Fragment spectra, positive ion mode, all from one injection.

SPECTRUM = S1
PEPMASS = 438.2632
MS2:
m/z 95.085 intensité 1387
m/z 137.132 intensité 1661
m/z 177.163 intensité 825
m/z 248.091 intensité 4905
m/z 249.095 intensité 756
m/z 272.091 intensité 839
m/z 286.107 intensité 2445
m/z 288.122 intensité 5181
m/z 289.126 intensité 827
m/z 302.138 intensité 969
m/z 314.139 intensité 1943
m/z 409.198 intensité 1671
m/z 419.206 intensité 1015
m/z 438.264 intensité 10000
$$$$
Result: By mass alone: 95.085 C7H11+. Formula candidates: C27H36NO4+ 0.33. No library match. Retention 600 s.

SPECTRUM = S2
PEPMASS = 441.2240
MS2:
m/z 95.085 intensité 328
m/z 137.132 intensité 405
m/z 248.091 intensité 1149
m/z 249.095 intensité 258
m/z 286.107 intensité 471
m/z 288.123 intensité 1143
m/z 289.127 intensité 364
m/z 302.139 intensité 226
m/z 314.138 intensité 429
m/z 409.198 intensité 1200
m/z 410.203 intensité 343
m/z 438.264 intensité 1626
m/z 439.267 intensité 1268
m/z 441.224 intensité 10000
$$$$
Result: Precursor loses CH4O to 409.198. By mass alone: 95.085 C7H11+. No formula scored well. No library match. Retention 598 s.

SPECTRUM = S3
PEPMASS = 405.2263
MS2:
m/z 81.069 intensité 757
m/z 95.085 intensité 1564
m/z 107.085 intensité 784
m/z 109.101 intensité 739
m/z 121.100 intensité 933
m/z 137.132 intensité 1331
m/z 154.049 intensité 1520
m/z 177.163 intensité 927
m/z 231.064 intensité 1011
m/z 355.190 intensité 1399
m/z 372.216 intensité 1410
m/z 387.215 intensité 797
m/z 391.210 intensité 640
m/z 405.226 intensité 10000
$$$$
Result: Best ion formula, uncertain: C23H33O6+. (p = 0.65). Retention 601 s.
Peak assignments: m/z 405.226 C23H33O6+ (precursor); m/z 391.210 C22H31O6+ (CH2 lost); m/z 387.215 C23H31O5+ (H2O lost); m/z 355.190 C22H27O4+ (CH6O2 lost); m/z 231.064 C13H11O4+; m/z 121.100 C9H13+; m/z 109.101 C8H13+; m/z 107.085 C8H11+; m/z 95.085 C7H11+; m/z 81.069 C6H9+

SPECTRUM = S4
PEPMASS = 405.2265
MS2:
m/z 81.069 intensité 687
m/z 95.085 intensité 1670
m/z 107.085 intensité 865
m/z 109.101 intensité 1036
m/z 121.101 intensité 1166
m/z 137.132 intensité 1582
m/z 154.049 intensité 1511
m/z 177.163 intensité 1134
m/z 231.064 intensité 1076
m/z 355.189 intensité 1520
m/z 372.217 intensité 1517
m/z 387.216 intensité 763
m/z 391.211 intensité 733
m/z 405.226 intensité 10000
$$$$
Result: Best ion formula, uncertain: C23H33O6+. (p = 0.65). Retention 603 s.
Peak assignments: m/z 405.226 C23H33O6+ (precursor); m/z 391.211 C22H31O6+ (CH2 lost); m/z 387.216 C23H31O5+ (H2O lost); m/z 355.189 C22H27O4+ (CH6O2 lost); m/z 231.064 C13H11O4+; m/z 121.101 C9H13+; m/z 109.101 C8H13+; m/z 107.085 C8H11+; m/z 95.085 C7H11+; m/z 81.069 C6H9+

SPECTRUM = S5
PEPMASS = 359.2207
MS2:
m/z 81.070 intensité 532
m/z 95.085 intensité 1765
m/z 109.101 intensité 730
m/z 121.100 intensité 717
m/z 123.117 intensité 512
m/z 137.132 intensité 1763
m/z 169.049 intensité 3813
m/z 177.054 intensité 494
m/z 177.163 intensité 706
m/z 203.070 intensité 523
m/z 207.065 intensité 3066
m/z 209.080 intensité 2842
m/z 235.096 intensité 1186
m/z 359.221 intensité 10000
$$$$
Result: Ion C22H31O4+, likely [M+H]+ of C22H30O4; structure open. (p = 0.86). Retention 602 s.
Peak assignments: m/z 359.221 C22H31O4+ (precursor); m/z 235.096 C13H15O4+; m/z 209.080 C11H13O4+; m/z 207.065 C11H11O4+; m/z 203.070 C12H11O3+; m/z 177.054 C10H9O3+; m/z 169.049 C8H9O4+; m/z 123.117 C9H15+; m/z 121.100 C9H13+; m/z 109.101 C8H13+; m/z 95.085 C7H11+; m/z 81.070 C6H9+

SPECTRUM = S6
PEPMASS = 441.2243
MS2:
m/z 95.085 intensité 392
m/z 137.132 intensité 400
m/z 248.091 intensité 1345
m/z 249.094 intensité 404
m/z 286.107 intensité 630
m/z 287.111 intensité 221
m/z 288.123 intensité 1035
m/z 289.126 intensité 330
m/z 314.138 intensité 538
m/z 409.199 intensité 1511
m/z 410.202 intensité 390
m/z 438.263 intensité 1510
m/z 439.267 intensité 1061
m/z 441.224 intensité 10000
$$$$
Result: Best ion formula, uncertain: C24H34NaO6+. This ion alone may not settle the call. Retention 600 s.

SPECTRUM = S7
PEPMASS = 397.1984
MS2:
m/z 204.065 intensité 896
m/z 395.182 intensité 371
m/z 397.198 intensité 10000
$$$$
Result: Best ion formula, uncertain: C22H30NaO5+. A better scan would help confirm this. Retention 593 s.

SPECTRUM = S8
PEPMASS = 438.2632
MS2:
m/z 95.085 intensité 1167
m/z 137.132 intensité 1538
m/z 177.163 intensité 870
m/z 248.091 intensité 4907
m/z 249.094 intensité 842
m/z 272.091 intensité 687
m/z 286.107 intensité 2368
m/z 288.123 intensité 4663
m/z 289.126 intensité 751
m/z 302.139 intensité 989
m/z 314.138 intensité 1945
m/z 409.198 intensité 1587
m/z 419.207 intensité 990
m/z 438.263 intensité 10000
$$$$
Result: By mass alone: 95.085 C7H11+. Formula candidates: C27H36NO4+ 0.26. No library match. Retention 599 s.

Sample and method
Species: Ircinia (sponge)
Study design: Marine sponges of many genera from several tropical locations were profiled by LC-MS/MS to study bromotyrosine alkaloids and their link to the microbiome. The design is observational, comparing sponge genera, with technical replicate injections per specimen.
Material: frozen sponge tissue
Setting: Solomon Islands
Method: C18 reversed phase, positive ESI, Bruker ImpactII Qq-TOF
Extract: dichloromethane-methanol (1:1)
Project: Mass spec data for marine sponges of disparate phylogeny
